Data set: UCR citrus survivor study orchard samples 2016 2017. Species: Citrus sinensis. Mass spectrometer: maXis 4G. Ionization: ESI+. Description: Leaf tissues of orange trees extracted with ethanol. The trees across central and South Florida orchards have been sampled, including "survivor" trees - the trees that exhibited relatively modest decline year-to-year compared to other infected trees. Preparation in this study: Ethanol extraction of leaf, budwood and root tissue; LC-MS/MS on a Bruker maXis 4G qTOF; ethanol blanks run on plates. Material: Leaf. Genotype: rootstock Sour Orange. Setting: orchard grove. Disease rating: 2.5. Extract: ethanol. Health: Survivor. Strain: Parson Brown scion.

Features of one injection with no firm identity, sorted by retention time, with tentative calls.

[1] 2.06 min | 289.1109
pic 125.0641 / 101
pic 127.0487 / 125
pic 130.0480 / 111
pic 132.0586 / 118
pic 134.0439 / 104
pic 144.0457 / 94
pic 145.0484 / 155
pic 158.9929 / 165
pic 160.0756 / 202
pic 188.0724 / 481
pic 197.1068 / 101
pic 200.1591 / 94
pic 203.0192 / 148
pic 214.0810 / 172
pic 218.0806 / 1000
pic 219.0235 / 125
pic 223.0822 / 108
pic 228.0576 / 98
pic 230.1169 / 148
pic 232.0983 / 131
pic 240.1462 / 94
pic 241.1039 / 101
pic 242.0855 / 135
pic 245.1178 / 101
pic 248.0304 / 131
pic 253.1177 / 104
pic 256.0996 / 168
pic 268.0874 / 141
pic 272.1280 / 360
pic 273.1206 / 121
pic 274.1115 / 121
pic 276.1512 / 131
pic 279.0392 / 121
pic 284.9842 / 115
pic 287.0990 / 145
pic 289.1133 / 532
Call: Neutral losses: CO2 to 245.1178, CH4S to 241.1039.

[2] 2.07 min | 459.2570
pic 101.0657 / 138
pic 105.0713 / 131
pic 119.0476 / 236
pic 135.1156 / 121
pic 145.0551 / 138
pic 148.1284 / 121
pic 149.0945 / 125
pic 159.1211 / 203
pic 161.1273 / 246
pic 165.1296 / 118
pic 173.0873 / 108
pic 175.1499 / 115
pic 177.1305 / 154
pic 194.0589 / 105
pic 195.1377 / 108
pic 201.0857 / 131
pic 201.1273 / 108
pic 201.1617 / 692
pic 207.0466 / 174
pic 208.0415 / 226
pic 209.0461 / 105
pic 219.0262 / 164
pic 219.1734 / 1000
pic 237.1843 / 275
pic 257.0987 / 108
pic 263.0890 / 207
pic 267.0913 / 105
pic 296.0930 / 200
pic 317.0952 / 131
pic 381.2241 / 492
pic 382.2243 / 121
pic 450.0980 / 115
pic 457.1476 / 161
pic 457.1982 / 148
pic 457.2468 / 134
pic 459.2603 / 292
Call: Ion formula probably C23H39O9+. A better scan would help confirm this.

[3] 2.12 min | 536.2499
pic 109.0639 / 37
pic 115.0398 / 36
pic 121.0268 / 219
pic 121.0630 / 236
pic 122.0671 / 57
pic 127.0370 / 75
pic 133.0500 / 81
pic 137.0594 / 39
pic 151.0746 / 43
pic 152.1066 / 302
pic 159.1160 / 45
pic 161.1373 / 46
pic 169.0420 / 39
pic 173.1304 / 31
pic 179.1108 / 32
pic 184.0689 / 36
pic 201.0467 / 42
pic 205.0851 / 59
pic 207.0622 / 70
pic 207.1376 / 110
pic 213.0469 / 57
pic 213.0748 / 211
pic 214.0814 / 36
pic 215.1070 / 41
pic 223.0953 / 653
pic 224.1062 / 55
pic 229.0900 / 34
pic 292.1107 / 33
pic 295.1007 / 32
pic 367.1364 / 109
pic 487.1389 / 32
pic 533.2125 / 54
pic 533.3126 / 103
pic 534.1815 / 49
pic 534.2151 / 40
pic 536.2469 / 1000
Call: Formula candidates: C27H38NO10+ (score 0.24, explains 81%). Small ions: 161.1373 C6H17N4O+, 159.1160 C12H15+, 152.1066 C9H14NO+.

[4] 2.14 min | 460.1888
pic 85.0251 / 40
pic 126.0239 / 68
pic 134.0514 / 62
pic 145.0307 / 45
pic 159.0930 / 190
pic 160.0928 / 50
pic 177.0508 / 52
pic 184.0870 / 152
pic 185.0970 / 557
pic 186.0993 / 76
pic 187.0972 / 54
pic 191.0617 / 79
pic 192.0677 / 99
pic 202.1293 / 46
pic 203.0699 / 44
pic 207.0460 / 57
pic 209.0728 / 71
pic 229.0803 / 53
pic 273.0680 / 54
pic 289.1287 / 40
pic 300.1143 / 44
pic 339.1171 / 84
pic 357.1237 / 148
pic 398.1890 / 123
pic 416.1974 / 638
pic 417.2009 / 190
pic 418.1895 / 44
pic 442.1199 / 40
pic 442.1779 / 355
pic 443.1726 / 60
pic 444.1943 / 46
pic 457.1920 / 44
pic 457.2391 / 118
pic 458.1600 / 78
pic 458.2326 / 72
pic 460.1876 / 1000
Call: Formula candidates: C23H30N3O5S+ (score 0.33, explains 76%). Neutral losses: CO2 to 416.1974.

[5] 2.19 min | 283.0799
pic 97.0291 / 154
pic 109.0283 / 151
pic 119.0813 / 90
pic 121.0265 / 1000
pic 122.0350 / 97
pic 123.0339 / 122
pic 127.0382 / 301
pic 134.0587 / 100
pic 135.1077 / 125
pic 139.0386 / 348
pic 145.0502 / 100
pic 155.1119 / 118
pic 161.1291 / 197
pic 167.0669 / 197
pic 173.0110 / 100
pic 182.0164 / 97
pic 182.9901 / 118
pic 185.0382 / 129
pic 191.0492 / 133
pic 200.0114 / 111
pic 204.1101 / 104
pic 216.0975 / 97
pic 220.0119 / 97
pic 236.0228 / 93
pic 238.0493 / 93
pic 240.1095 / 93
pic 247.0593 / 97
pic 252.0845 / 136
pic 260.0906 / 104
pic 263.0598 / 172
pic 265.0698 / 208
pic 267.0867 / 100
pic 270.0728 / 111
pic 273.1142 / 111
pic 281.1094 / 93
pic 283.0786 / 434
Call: Ion formula probably C13H15O7+.

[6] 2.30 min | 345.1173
pic 87.0081 / 29
pic 134.0520 / 50
pic 137.0596 / 94 C8H9O2+
pic 139.0720 / 27
pic 141.0233 / 26
pic 145.0312 / 29
pic 147.0439 / 38
pic 158.9950 / 28
pic 163.0649 / 37
pic 165.0535 / 73 C9H9O3+
pic 166.0544 / 26
pic 175.0183 / 25
pic 175.0960 / 28
pic 181.0467 / 107 C9H9O4+
pic 183.0651 / 1000 C9H11O4+
pic 184.0699 / 65
pic 185.1650 / 67
pic 186.0695 / 27
pic 191.0192 / 30
pic 192.8297 / 40
pic 207.0661 / 33
pic 213.1570 / 40
pic 214.1560 / 25
pic 227.0637 / 26
pic 236.0811 / 32
pic 245.0078 / 36
pic 254.0376 / 25
pic 262.0377 / 30
pic 265.1811 / 26
pic 266.0500 / 26
pic 292.0542 / 30
pic 325.0255 / 31
pic 325.1025 / 29
pic 325.1452 / 39
pic 342.7169 / 34
pic 345.1140 / 102 precursor
Call: Likely formula C15H20O9 ([M+H]+, ion C15H21O9+). Class: Organooxygen compounds. (p = 0.81).
Possible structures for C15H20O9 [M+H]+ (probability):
  0.04 Annphenone, COc1cc(OC2OC(CO)C(O)C(O)C2O)cc(O)c1C(C)=O
  0.03 O=C(O)C=CC1C=C(OC2OC(CO)C(O)C(O)C2O)C(=O)CC1
  0.03 pleoside, COc1cc(O)c(C(C)=O)c(OC2OC(CO)C(O)C(O)C2O)c1
  0.90 none of these

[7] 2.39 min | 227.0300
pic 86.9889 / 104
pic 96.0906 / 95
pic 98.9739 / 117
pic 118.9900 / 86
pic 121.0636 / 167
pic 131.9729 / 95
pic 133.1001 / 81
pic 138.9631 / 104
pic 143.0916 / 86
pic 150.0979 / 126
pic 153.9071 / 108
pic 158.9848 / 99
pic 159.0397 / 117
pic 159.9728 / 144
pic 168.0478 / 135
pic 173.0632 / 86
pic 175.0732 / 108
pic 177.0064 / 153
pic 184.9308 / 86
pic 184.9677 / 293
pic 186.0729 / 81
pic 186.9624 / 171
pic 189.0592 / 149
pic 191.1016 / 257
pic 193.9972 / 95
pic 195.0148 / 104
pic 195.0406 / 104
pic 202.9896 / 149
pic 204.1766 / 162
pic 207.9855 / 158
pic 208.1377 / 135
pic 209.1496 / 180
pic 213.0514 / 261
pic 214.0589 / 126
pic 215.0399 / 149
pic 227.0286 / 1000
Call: Ion formula probably C11H8NaO4+. Another ion of the same compound would help confirm this. Much of the strong signal is not assigned to this ion.

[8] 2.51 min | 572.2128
pic 175.0372 / 25
pic 175.0557 / 28
pic 177.0518 / 45 C10H9O3+
pic 178.0584 / 25
pic 189.0771 / 76
pic 190.0861 / 134 C11H12NO2+
pic 191.0961 / 26
pic 203.1090 / 25
pic 204.0948 / 23
pic 207.0594 / 33
pic 213.0885 / 25
pic 223.0972 / 29
pic 231.0925 / 26
pic 234.1108 / 1000 C13H16NO3+
pic 235.1159 / 130
pic 245.0749 / 24
pic 259.0615 / 37
pic 264.0999 / 28
pic 267.1536 / 23
pic 291.0497 / 34
pic 292.0533 / 26
pic 314.0840 / 25
pic 315.0717 / 23
pic 339.0723 / 68
pic 395.1699 / 25
pic 396.0974 / 39
pic 396.1632 / 138 C19H26NO8+
pic 397.1738 / 71 C27H25O3+
pic 407.0996 / 29
pic 411.1259 / 29
pic 443.1531 / 36
pic 499.1345 / 29
pic 545.1594 / 42
pic 546.1603 / 28
pic 570.1749 / 25
pic 572.2133 / 898 precursor
Call: Ion formula probably C29H34NO11+. (p = 0.71)

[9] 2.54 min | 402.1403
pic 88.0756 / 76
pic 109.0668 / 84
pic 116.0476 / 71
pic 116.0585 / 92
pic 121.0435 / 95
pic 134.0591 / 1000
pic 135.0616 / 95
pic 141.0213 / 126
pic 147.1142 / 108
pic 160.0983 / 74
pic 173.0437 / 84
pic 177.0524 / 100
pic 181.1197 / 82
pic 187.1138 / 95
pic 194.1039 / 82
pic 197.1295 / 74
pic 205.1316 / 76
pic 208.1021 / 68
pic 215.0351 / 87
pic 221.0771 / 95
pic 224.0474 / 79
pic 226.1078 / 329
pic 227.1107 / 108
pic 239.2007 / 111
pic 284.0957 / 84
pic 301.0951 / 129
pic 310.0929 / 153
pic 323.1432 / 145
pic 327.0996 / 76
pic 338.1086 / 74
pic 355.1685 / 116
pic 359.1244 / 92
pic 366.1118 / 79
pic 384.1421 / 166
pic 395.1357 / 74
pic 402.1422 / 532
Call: Neutral losses: C6H8O6 to 226.1078. Small ions: 88.0756 C4H10NO+.

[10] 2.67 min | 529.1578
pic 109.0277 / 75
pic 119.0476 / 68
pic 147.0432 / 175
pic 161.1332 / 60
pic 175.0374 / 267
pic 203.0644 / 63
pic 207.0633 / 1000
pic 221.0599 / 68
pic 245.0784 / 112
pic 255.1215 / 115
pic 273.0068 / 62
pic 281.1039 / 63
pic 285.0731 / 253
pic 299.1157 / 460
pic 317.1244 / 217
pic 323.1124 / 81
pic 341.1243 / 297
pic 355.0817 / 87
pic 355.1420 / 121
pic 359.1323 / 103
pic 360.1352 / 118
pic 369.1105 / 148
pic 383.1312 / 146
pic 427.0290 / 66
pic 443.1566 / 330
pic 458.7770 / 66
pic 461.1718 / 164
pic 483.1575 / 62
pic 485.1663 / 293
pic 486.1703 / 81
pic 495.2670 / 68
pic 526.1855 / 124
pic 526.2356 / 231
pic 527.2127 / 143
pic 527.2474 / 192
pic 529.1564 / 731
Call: Neutral losses: CO2 to 485.1663, C3H2O3 to 443.1566.

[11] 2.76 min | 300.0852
pic 81.0319 / 19
pic 119.0487 / 23
pic 137.0770 / 25
pic 153.0153 / 37
pic 155.0547 / 28
pic 159.1145 / 20
pic 161.1308 / 20
pic 169.0630 / 21
pic 170.0629 / 24
pic 171.0418 / 23
pic 177.0531 / 53 C10H9O3+
pic 183.0153 / 28
pic 183.1051 / 20
pic 185.0345 / 23
pic 201.0413 / 31
pic 202.0508 / 38
pic 202.9101 / 20
pic 207.0636 / 31 C11H11O4+ loss of C5H3NO
pic 229.0394 / 53
pic 230.0405 / 23
pic 239.0146 / 23
pic 239.8231 / 21
pic 241.0107 / 19
pic 244.0594 / 627 C13H10NO4+ loss of C3H4O
pic 244.9943 / 27
pic 245.0578 / 61
pic 256.0550 / 20
pic 265.0492 / 24
pic 266.0561 / 20
pic 267.0844 / 26
pic 272.0522 / 243 C14H10NO5+ loss of C2H4
pic 273.0587 / 48
pic 279.0472 / 26
pic 279.9009 / 36
pic 280.0826 / 19
pic 300.0836 / 1000 precursor
Call: Likely formula C16H13NO5 ([M+H]+, ion C16H14NO5+). A better scan would help confirm this. (p = 0.83)

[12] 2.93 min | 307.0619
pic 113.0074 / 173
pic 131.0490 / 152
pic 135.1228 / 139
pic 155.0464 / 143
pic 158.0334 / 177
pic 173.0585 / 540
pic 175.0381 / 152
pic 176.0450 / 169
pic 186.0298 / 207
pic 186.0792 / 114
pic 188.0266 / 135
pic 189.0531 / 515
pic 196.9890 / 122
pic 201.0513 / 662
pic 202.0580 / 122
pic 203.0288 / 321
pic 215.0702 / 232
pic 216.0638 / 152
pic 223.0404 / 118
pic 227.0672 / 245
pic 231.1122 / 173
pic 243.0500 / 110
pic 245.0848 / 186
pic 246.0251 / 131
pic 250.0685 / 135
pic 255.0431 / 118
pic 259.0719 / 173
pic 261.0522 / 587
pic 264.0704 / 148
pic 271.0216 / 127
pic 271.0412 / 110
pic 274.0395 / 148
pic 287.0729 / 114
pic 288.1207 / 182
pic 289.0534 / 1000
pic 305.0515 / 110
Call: Formula candidates: C14H13FN2O3P+ (score 0.78, explains 76%). The first would be C14H12FN2O3P as [M+H]+.

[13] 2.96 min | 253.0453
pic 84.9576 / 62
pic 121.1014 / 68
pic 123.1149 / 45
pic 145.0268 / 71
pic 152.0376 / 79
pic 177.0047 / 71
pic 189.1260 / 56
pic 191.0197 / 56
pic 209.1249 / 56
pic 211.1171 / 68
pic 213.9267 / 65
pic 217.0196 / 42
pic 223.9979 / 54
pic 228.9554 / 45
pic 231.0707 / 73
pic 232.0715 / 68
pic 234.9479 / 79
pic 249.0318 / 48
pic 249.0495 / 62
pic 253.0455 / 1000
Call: Ion formula C13H10NaO4+; adduct and structure open. Another ion of the same compound would help confirm this.

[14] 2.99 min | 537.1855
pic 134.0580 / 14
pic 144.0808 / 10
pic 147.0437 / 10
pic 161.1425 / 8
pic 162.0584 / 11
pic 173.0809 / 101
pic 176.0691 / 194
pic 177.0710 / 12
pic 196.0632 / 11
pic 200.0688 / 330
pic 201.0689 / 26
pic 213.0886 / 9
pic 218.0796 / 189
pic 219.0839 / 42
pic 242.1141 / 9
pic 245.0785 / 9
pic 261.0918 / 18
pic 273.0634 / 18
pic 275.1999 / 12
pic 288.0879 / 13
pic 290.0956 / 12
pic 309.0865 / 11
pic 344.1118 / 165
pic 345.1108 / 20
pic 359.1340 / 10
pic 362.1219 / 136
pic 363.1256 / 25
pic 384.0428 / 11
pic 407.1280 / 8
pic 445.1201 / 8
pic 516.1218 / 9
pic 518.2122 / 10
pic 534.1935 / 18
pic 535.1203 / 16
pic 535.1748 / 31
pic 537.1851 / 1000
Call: Formula candidates: C26H30N2NaO9+ (score 0.09, explains 88%).

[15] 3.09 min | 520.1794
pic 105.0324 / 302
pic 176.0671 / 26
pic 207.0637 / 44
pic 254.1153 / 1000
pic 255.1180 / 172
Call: Formula candidates: C23H31NNaO11+ (score 0.13, explains 84%).

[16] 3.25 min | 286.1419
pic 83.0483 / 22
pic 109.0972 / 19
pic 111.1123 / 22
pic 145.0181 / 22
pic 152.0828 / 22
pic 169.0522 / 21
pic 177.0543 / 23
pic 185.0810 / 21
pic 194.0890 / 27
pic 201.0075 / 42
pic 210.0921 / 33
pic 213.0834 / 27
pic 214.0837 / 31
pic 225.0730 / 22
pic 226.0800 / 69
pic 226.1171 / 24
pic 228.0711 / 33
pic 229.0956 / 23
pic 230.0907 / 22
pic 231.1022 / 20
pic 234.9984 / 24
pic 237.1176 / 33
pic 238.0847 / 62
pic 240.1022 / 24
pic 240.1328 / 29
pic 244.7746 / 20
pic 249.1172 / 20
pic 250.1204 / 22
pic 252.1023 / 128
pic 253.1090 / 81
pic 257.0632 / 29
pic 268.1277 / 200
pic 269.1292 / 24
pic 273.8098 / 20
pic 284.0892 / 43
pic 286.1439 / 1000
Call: Ion formula probably C17H20NO3+. A better scan would help confirm this.
